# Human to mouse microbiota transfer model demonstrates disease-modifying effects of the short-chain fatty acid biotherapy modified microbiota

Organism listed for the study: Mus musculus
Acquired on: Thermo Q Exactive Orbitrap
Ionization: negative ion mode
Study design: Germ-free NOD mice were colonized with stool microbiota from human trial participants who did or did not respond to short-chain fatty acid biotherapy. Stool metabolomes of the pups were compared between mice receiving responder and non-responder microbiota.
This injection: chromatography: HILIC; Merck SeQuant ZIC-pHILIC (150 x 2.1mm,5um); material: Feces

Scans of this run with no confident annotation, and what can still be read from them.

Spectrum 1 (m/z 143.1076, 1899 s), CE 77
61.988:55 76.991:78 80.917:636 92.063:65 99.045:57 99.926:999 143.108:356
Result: Likely formula C8H16O2 ([M-H]-, ion C8H15O2-). Much of the strong signal is not assigned to this ion. The spectrum may be mixed.

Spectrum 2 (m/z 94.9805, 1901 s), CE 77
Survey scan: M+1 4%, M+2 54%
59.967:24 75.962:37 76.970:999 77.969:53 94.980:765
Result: Reads as inorganic or metal-containing ion. This scan alone may not settle the call.

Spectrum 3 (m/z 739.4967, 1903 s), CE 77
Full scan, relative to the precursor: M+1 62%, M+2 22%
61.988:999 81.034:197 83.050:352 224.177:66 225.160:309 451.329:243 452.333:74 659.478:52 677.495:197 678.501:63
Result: Fragments with one fitting formula: 83.050 C5H7O-, 81.034 C5H5O-. Formula: undetermined. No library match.

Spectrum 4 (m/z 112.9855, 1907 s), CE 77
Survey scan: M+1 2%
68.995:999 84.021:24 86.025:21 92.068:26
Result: [M-H]- of C2HF3O2; best candidate, uncertain: Trifluoroacetic acid, O=C(O)C(F)(F)F. Class: Carboxylic acids and derivatives.
Annotated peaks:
  68.995 CF3- loss of CO2
Possible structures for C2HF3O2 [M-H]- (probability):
  Trifluoroacetic acid, O=C(O)C(F)(F)F: 0.56
  2,2-difluoro-2-hydroxyacetyl fluoride, O=C(F)C(O)(F)F: 0.11
  3,3,4-trifluorodioxetane, FC1OOC1(F)F: 0.04
  not listed: 0.29

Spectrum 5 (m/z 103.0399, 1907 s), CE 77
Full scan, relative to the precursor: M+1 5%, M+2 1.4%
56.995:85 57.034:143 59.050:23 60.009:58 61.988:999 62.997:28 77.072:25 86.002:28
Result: Composition C4H7O3-; not identified further. Much of the strong signal is not assigned to this ion.

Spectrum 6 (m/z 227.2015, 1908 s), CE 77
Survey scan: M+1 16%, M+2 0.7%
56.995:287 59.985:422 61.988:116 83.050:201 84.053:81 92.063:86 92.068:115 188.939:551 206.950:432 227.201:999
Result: Ion formula probably C14H27O2-. Much of the strong signal is not assigned to this ion.

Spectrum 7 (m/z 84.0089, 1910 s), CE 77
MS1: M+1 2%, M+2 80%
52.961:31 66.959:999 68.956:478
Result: Ion formula probably C3H2NO2-.

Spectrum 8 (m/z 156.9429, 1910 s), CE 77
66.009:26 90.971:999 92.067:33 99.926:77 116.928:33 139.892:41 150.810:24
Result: Reads as inorganic or metal-containing ion. The spectrum may be mixed.

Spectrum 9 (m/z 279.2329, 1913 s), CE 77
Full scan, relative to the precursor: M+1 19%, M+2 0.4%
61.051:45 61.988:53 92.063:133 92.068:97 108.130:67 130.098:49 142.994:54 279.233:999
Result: Ion formula probably C18H31O2-.
